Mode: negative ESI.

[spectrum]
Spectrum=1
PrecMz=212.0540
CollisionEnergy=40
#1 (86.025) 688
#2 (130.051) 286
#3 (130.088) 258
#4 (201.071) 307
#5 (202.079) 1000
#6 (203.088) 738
Ion formula C7H11NNaO5-; adduct and structure open. This ion alone may not settle the call. Some main peaks are unassigned, so the spectrum may be mixed. RT 3.0 min.

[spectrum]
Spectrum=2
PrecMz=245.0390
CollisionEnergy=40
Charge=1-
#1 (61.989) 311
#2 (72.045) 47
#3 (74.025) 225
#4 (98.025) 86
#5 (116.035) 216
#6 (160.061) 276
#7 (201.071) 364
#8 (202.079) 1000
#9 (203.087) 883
By mass alone: 116.035 C4H6NO3-, 74.025 C2H4NO2-. RT 3.0 min.

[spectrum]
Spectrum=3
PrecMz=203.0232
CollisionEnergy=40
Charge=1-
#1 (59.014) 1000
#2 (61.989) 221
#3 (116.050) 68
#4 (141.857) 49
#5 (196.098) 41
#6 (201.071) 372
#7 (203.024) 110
By mass alone: 59.014 C2H3O2-. The spectrum may be mixed. RT 3.0 min.

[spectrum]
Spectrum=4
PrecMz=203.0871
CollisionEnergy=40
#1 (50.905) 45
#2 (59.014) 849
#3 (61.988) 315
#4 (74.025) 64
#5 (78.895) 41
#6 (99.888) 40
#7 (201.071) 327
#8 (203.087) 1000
By mass alone: 74.025 C2H4NO2-, 59.014 C2H3O2-. The spectrum may be mixed. RT 3.1 min.

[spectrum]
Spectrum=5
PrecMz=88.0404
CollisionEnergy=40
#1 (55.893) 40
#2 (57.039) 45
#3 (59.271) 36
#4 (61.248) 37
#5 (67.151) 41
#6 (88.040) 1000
Ion formula C3H6NO2-; adduct and structure open. Possibly formed in the source. RT 3.1 min.

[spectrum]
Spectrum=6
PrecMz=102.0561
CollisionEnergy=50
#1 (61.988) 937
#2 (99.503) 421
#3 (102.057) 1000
Ion formula C4H8NO2-; adduct and structure open. This scan alone may not settle the call. RT 3.1 min.

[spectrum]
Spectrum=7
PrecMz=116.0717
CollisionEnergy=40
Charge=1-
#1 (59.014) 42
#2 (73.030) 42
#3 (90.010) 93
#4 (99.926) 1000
Ion formula C5H10NO2-; adduct and structure open. Some main peaks are unassigned, so the spectrum may be mixed. RT 3.1 min.

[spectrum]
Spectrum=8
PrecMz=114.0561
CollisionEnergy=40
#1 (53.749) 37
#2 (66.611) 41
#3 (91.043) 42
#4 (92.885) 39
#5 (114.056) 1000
Tentative composition C5H8NO2-. This ion alone may not settle the call. RT 3.1 min.

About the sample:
Acquired on: Thermo Orbitrap Exploris 120
Sample metadata: run type: pooled QC; material: Tumor cells; chromatography: HILIC; Atlantis Premier BEH Z-HILIC Column (2.1 × 100 mm, 1.7 μm)
Data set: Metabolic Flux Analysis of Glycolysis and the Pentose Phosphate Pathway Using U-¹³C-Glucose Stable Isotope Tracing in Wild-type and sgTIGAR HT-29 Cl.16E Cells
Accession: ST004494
